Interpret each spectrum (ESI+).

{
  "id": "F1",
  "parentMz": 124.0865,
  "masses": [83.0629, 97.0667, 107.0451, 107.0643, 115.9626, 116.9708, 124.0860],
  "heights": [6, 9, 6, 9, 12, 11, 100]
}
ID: Composition C6H10N3+; not identified further. This scan alone may not settle the call. RT 7.9 min.

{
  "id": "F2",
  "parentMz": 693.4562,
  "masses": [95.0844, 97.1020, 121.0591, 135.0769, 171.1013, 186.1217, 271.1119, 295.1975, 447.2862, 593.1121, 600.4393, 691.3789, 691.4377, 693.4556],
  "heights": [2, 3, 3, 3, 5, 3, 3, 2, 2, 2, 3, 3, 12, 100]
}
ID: Composition C37H66NaO10+; not identified further. This scan alone may not settle the call. RT 7.9 min.

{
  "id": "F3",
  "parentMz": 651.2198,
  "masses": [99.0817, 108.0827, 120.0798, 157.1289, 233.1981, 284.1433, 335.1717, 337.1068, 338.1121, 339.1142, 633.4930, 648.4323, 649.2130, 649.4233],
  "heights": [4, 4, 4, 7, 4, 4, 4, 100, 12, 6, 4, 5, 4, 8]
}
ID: Ion formula probably C36H36NaO10+. RT 7.9 min.
Peak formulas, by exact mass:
- 337.1068 = C20H17O5+

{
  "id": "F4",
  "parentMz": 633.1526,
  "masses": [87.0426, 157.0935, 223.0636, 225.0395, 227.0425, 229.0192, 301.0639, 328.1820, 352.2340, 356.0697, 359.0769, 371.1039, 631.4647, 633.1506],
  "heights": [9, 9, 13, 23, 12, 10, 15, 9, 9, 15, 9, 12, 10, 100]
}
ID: Ion formula probably C33H31Cl2N4O3S+. This scan alone may not settle the call. RT 7.9 min.

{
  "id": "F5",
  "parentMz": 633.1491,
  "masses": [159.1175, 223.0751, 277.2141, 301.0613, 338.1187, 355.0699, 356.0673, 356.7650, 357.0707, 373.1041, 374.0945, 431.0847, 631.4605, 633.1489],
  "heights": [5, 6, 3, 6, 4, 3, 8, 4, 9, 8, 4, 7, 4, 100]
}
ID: Ion formula probably C33H31Cl2N4O3S+. This scan alone may not settle the call. RT 7.9 min.
Peak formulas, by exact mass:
- 159.1175 = C12H15+
- 373.1041 = C27H17S+
- 633.1489 = C33H31Cl2N4O3S+ precursor

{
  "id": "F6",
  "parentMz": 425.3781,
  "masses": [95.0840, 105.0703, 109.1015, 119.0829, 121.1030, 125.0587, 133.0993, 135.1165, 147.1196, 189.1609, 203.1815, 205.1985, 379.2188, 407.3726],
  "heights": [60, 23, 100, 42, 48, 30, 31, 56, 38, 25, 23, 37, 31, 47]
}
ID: Composition C30H49O+; not identified further. Much of the strong signal is not assigned to this ion. RT 7.9 min.

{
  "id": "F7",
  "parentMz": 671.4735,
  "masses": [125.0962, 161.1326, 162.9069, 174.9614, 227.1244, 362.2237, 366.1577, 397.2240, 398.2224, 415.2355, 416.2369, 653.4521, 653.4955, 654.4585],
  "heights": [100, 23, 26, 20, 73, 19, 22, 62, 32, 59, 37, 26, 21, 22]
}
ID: Composition C37H67O10+; not identified further. This scan alone may not settle the call. Much of the strong signal is not assigned to this ion. RT 7.9 min.

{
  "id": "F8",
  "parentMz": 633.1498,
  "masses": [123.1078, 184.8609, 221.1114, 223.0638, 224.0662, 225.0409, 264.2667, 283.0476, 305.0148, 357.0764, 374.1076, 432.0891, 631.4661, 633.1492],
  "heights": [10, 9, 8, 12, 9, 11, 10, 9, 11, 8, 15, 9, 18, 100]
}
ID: Ion formula probably C33H31Cl2N4O3S+. This scan alone may not settle the call. RT 8.0 min.

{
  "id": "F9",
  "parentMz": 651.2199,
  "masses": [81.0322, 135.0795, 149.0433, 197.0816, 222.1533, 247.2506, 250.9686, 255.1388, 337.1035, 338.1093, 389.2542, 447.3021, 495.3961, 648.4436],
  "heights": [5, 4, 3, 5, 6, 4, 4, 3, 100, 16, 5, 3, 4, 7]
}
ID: Ion formula probably C36H36NaO10+. RT 8.0 min.
Peak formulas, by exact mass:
- 135.0795 = C9H11O+
- 197.0816 = C10H13O4+
- 337.1035 = C18H18NaO5+

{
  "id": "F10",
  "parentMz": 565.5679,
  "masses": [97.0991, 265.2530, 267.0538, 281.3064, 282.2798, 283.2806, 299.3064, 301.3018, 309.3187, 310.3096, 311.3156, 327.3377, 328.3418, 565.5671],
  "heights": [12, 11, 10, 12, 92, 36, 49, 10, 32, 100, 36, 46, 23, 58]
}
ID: C36H73N2O2+; most likely C36H72N2O2 as [M+H]+. No structure assigned. Class: Fatty Acyls. RT 8.0 min.
Structure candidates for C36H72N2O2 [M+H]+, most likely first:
- 31% N-[2-(hexadecanoylamino)ethyl]octadecanamide, CCCCCCCCCCCCCCCCCC(=O)NCCNC(=O)CCCCCCCCCCCCCCC
- 26% N-[4-(hexadecanoylamino)butyl]hexadecanamide, CCCCCCCCCCCCCCCC(=O)NCCCCNC(=O)CCCCCCCCCCCCCCC
- 43% something else
Peak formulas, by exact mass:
- 265.2530 = C18H33O+
- 282.2798 = C18H36NO+
- 299.3064 = C18H39N2O+
- 310.3096 = C20H40NO+
- 327.3377 = C20H43N2O+
- 565.5671 = C36H73N2O2+ precursor

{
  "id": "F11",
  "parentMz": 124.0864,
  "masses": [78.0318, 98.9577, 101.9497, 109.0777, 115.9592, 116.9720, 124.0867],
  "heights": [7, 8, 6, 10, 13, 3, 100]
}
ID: Likely inorganic or metal-containing ion. This scan alone may not settle the call. RT 8.0 min.

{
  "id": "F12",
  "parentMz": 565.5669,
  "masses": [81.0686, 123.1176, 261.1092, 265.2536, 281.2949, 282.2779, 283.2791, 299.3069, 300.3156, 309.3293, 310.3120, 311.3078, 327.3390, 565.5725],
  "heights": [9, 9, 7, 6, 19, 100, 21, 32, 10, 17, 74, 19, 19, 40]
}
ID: C36H73N2O2+; most likely C36H72N2O2 as [M+H]+. No structure assigned. RT 8.0 min.

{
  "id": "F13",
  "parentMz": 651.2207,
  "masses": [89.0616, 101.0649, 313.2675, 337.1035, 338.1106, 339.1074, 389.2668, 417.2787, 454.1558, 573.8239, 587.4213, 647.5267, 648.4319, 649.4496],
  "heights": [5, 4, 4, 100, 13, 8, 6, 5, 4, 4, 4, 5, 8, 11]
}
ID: Ion formula probably C36H36NaO10+. RT 8.0 min.
Peak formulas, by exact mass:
- 337.1035 = C18H18NaO5+

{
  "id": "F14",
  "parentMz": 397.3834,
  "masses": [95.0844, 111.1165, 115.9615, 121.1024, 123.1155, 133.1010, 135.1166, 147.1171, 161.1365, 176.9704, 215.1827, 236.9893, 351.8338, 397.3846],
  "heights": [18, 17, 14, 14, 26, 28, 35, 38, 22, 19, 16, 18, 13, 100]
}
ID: Ion formula probably C29H49+. RT 8.0 min.

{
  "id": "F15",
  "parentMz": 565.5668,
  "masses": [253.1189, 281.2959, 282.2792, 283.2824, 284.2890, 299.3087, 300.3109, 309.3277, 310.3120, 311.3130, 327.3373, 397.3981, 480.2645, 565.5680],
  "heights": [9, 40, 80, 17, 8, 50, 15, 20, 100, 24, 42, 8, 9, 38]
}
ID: Composition C36H73N2O2+; not identified further. This scan alone may not settle the call. RT 8.0 min.

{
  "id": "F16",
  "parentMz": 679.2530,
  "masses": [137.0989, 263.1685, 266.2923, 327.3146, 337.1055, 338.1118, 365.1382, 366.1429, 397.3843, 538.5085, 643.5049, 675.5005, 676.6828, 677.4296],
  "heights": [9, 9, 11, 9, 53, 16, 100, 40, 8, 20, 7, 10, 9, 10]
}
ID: Ion formula probably C36H35N6O8+. This scan alone may not settle the call. RT 8.0 min.

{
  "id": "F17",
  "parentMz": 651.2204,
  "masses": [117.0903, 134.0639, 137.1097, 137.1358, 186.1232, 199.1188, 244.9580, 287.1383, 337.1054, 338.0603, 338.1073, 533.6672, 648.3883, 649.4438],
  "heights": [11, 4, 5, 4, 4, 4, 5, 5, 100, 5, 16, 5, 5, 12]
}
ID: Ion formula probably C36H36NaO10+. RT 8.0 min.
Peak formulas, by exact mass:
- 117.0903 = C6H13O2+
- 337.1054 = C18H18NaO5+

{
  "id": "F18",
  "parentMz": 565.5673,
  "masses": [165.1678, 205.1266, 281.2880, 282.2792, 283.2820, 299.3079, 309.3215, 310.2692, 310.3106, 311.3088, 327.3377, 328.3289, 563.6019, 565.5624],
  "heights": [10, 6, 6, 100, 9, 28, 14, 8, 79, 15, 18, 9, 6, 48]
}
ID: [M+H]+ of C36H72N2O2; probably N-[2-(hexadecanoylamino)ethyl]octadecanamide, CCCCCCCCCCCCCCCCCC(=O)NCCNC(=O)CCCCCCCCCCCCCCC or a near isomer. Class: Fatty Acyls. This scan alone may not settle the call. RT 8.0 min.
Structure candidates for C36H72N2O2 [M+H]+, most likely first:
- 74% N-[2-(hexadecanoylamino)ethyl]octadecanamide, CCCCCCCCCCCCCCCCCC(=O)NCCNC(=O)CCCCCCCCCCCCCCC
- 26% something else
Peak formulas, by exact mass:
- 282.2792 = C18H36NO+
- 310.3106 = C20H40NO+
- 327.3377 = C20H43N2O+
- 565.5624 = C36H73N2O2+ precursor

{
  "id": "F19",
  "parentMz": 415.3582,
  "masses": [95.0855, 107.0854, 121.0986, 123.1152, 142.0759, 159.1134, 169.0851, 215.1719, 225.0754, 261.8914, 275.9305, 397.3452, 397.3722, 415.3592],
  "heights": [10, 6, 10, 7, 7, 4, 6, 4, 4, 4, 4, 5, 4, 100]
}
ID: Ion formula probably C28H47O2+. RT 8.1 min.

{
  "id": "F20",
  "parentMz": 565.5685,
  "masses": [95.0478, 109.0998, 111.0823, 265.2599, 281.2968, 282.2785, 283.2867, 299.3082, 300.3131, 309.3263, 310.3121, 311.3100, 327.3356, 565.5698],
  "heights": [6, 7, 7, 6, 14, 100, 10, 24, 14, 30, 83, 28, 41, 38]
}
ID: [M+H]+ of C36H72N2O2; probably N-[2-(hexadecanoylamino)ethyl]octadecanamide, CCCCCCCCCCCCCCCCCC(=O)NCCNC(=O)CCCCCCCCCCCCCCC or a near isomer. Class: Fatty Acyls. This scan alone may not settle the call. RT 8.1 min.
Structure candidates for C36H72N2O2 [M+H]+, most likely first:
- 73% N-[2-(hexadecanoylamino)ethyl]octadecanamide, CCCCCCCCCCCCCCCCCC(=O)NCCNC(=O)CCCCCCCCCCCCCCC
- 27% something else
Peak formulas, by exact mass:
- 282.2785 = C18H36NO+
- 309.3263 = C20H41N2+
- 327.3356 = C20H43N2O+
- 565.5698 = C36H73N2O2+ precursor

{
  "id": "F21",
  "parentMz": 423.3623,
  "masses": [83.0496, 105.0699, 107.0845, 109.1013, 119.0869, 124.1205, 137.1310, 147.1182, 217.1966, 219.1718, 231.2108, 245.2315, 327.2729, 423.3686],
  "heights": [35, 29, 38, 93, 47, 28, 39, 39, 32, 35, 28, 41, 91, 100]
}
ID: Low-mass fragments fit 109.1013 C8H13+, 105.0699 C8H9+, 83.0496 C5H7O+. RT 8.1 min.

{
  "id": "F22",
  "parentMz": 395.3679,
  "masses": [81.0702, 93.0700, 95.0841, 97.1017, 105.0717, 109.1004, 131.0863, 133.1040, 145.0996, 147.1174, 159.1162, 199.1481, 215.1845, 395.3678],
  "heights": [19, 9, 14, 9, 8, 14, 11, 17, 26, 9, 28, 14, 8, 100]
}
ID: Ion formula probably C29H47+. This scan alone may not settle the call. RT 8.1 min.

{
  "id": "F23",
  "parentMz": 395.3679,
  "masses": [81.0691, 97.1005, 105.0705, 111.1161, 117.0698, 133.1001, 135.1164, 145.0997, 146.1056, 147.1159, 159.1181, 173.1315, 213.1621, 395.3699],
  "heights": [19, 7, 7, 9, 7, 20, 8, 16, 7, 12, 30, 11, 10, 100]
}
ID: Low-mass fragments fit 135.1164 C10H15+, 117.0698 C9H9+, 111.1161 C8H15+, 97.1005 C7H13+. RT 8.2 min.

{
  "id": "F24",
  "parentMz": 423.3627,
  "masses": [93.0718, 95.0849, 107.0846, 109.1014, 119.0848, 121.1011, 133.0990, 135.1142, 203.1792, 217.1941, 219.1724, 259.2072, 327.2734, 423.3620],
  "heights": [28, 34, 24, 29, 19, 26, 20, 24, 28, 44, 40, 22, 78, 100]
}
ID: Ion formula probably C30H47O+. RT 8.2 min.

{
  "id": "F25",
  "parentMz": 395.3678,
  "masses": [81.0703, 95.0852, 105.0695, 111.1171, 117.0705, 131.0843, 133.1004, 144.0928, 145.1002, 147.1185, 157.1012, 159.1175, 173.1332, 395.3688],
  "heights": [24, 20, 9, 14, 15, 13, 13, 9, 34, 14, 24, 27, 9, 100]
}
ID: Ion formula probably C29H47+. Class: Steroids and steroid derivatives. RT 8.2 min.
Structure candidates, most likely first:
- 19% Ikshusterol, CCC(CCC(C)C1CCC2C3C(O)C=C4CC(O)CCC4(C)C3CCC12C)C(C)C as [M+H-2H2O]+
- 4% Stigmast-4-ene-3,6-diol, CCC(CCC(C)C1CCC2C3CC(O)C4=CC(O)CCC4(C)C3CCC12C)C(C)C as [M+H-2H2O]+
- 4% CCC(CCC(C)C1CCC2C3C=CC4=CC=CCC4(C)C3CCC12C)C(C)C as [M+H]+
- 73% something else
Peak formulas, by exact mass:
- 81.0703 = C6H9+
- 95.0852 = C7H11+
- 105.0695 = C8H9+
- 111.1171 = C8H15+
- 117.0705 = C9H9+
- 133.1004 = C10H13+
- 144.0928 = C11H12+•
- 145.1002 = C11H13+
- 157.1012 = C12H13+
- 159.1175 = C12H15+
- 173.1332 = C13H17+
- 395.3688 = C29H47+ precursor

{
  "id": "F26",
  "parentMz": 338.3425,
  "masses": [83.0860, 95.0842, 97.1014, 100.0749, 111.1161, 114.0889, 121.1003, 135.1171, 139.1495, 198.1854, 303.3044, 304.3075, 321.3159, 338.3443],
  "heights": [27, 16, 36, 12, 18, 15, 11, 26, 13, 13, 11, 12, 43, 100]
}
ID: C22H44NO+; most likely C22H43NO as [M+H]+. No structure assigned. RT 8.2 min.
Peak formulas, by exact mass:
- 83.0860 = C6H11+
- 97.1014 = C7H13+
- 100.0749 = C5H10NO+
- 111.1161 = C8H15+
- 121.1003 = C9H13+
- 135.1171 = C10H15+
- 198.1854 = C12H24NO+
- 303.3044 = C22H39+
- 321.3159 = C22H41O+
- 338.3443 = C22H44NO+ precursor

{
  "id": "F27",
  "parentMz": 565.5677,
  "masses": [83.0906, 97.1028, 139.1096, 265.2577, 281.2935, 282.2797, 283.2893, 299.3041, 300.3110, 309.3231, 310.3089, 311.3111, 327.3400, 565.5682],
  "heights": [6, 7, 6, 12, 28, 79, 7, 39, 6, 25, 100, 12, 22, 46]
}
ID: Composition C36H73N2O2+; not identified further. This scan alone may not settle the call. RT 8.2 min.

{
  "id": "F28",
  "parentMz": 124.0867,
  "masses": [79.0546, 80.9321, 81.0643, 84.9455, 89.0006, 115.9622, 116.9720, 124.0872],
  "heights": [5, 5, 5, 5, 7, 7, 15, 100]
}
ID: Likely inorganic or metal-containing ion. RT 8.2 min.

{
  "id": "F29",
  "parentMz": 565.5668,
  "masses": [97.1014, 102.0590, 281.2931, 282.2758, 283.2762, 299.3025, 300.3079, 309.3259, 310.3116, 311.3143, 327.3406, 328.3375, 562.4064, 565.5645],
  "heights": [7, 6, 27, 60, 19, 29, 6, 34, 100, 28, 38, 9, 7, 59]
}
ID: Composition C36H73N2O2+; not identified further. This scan alone may not settle the call. RT 8.2 min.

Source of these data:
Organism or sample type: Homo sapiens
MS platform: maXis
Preparation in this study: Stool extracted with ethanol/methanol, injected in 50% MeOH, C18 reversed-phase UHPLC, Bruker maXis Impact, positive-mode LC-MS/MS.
Material: stool
Extract: ethanol extraction
Recent antibiotic use: <1 month
Title: CMI - UVA Fecal Metabolomics 10.11.2018
